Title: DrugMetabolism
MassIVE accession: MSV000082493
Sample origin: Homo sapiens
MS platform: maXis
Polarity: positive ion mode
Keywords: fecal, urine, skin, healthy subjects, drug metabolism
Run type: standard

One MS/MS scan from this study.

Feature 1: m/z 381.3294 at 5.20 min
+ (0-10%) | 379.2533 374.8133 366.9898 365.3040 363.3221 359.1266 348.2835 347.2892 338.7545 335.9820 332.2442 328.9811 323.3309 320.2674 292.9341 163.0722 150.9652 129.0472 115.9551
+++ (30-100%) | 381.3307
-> Not annotated.
